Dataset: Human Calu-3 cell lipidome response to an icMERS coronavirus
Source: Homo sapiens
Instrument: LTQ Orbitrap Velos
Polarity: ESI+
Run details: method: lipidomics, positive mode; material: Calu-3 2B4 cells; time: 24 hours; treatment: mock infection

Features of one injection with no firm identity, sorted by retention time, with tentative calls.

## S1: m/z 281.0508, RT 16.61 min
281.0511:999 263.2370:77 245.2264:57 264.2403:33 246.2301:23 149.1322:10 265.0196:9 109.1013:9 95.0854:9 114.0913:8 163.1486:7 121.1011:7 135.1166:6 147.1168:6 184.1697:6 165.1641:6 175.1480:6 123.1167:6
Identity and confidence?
Unknown.

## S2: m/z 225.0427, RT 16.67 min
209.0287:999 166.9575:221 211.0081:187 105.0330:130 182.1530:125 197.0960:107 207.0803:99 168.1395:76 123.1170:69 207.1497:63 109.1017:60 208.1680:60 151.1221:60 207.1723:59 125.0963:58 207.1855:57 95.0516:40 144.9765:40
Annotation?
No confident match or formula.

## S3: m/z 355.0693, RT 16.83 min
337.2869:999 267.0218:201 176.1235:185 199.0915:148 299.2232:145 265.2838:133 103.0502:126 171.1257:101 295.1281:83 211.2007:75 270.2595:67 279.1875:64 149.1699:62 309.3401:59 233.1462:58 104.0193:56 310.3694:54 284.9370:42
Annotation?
Reads as siloxane background ion. This scan alone may not settle the call. (p = 0.93)

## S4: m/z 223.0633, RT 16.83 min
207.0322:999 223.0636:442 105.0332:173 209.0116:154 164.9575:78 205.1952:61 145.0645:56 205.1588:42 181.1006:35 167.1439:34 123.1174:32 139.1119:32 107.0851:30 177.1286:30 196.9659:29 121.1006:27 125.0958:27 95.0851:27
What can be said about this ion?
Reads as siloxane background ion. This scan alone may not settle the call. (p = 0.93)

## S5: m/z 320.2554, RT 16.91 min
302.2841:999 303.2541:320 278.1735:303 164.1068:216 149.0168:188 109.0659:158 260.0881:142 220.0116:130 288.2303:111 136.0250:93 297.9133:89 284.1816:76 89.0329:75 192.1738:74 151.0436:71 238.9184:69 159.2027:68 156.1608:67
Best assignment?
Best ion formula, uncertain: C18H35NNaO2+. This ion alone may not settle the call. Some main peaks are unassigned, so the spectrum may be mixed.

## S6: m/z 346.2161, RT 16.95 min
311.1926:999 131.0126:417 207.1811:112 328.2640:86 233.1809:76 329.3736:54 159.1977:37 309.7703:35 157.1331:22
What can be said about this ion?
Best ion formula, uncertain: C24H28NO+. This scan alone may not settle the call. Some main peaks are unassigned, so the spectrum may be mixed.

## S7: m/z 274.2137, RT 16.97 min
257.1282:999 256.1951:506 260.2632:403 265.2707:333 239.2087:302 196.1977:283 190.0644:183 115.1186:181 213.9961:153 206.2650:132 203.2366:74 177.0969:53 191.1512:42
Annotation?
Composition C16H29NNaO+; not identified further. This ion alone may not settle the call. Some main peaks are unassigned, so the spectrum may be mixed.

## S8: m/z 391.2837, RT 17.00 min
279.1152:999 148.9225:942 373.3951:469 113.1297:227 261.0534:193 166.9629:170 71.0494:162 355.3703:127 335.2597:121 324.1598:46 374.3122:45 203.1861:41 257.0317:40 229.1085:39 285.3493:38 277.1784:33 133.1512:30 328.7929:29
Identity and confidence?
Best ion formula, uncertain: C24H39O4+. Some main peaks are unassigned, so the spectrum may be mixed.

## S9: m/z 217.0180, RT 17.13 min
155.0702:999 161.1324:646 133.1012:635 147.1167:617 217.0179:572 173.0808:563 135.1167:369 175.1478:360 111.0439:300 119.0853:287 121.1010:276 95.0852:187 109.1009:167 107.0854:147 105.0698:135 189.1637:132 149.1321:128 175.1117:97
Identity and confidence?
By mass alone: 111.0439 C6H7O2+.

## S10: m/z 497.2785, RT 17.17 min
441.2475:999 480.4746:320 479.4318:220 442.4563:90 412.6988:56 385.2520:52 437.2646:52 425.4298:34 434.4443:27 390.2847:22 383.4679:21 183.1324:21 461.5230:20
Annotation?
Best ion formula, uncertain: C28H43NaO4P+. This ion alone may not settle the call. Some main peaks are unassigned, so the spectrum may be mixed.

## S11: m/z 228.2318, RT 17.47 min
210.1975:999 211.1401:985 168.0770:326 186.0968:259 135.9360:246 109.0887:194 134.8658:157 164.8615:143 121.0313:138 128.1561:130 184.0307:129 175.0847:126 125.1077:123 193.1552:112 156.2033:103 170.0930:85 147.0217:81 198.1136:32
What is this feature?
Best ion formula, uncertain: C14H30NO+. Some main peaks are unassigned, so the spectrum may be mixed.

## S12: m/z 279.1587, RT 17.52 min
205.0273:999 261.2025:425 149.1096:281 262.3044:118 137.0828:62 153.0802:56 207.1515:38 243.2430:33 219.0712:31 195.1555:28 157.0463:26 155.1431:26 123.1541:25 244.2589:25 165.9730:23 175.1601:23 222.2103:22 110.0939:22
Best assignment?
Composition C16H23O4+; not identified further. This scan alone may not settle the call. Some main peaks are unassigned, so the spectrum may be mixed.

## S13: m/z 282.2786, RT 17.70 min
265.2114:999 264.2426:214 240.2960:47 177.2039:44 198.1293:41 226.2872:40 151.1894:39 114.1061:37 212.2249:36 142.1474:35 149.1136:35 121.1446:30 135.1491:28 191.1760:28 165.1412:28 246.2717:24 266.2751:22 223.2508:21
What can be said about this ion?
Best ion formula, uncertain: C18H36NO+. Some main peaks are unassigned, so the spectrum may be mixed.

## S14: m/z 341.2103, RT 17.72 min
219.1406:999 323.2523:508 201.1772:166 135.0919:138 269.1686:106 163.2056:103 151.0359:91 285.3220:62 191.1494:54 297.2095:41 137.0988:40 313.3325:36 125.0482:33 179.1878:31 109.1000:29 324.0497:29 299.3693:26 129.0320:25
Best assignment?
Composition C22H29O3+; not identified further. This scan alone may not settle the call. Some main peaks are unassigned, so the spectrum may be mixed.

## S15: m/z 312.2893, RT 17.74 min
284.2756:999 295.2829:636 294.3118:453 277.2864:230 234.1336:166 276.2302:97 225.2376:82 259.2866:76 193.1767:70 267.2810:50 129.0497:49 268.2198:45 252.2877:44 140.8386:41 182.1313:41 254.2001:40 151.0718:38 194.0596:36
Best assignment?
Best ion formula, uncertain: C19H38NO2+. Some main peaks are unassigned, so the spectrum may be mixed.

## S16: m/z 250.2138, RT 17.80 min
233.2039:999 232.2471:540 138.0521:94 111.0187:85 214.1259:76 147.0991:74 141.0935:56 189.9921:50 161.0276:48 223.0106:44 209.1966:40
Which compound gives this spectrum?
Best ion formula, uncertain: C14H29NNaO+. This ion alone may not settle the call. Some main peaks are unassigned, so the spectrum may be mixed.

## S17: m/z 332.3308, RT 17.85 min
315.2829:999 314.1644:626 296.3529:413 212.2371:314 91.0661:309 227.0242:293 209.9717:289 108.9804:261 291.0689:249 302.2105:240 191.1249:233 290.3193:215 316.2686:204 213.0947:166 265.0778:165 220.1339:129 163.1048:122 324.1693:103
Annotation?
Composition C23H42N+; not identified further. This scan alone may not settle the call. Some main peaks are unassigned, so the spectrum may be mixed.

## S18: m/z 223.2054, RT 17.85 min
223.2051:999[C15H27O+ precursor] 205.1949:174[C15H25+] 207.0321:69 135.1168:59[C10H15+] 164.9574:51 109.1009:48[C8H13+] 145.0652:45 149.1328:42[C11H17+] 95.0852:42[C7H11+] 121.1009:39[C9H13+] 123.1166:36[C9H15+] 125.0956:36[C8H13O+] 107.0853:32[C8H11+] 97.1011:31[C7H13+] 111.0802:31[C7H11O+] 105.0328:24 153.1280:23[C10H17O+] 97.0644:22[C6H9O+]
Which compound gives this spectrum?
C15H27O+; most likely C15H26O as [M+H]+. No structure assigned. (p = 0.80)

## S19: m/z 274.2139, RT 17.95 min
257.1870:999[C16H26NaO+] 256.3000:149 211.2298:103 190.1548:81 246.1971:66 255.0292:59 128.9452:58 214.2458:51 216.1600:40 144.9377:25 149.0946:24
Which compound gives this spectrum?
Tentatively the lipid FA 16:2 amide (C16H29NO, [M+Na]+). This ion alone may not settle the call. (p = 0.78)

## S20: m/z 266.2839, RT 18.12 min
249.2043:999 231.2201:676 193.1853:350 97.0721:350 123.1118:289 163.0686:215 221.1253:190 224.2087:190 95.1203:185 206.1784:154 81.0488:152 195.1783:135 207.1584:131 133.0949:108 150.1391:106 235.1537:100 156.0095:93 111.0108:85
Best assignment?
Composition C18H36N+; not identified further. This scan alone may not settle the call. Some main peaks are unassigned, so the spectrum may be mixed.

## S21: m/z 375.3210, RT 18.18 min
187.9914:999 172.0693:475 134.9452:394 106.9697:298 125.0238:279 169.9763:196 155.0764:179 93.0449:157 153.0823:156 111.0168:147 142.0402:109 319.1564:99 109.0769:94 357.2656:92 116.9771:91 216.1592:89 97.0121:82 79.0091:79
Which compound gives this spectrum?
By mass alone: 125.0238 C6H5O3+, 93.0449 C5H5N2+.

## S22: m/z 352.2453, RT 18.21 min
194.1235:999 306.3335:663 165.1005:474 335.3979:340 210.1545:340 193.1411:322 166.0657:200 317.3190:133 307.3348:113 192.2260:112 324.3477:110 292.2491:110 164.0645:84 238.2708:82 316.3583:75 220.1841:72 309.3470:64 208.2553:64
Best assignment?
Best ion formula, uncertain: C18H35NNaO4+. This scan alone may not settle the call. Some main peaks are unassigned, so the spectrum may be mixed.

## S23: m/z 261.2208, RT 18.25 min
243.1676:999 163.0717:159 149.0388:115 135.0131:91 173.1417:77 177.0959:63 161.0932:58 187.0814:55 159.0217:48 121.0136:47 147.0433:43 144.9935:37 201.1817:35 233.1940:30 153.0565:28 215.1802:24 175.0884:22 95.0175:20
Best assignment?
Best ion formula, uncertain: C18H29O+. This scan alone may not settle the call. Some main peaks are unassigned, so the spectrum may be mixed.

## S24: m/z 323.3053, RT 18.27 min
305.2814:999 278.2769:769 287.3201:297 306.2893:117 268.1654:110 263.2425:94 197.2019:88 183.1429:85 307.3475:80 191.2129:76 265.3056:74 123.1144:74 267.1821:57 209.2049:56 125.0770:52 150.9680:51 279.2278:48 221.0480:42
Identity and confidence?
Best ion formula, uncertain: C20H39N2O+. This scan alone may not settle the call. Some main peaks are unassigned, so the spectrum may be mixed.

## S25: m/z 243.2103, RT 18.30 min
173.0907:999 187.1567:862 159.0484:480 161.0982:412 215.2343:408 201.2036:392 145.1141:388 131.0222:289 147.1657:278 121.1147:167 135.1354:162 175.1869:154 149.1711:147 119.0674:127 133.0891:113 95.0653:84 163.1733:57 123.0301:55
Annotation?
Best ion formula, uncertain: C18H27+. This ion alone may not settle the call. Some main peaks are unassigned, so the spectrum may be mixed.
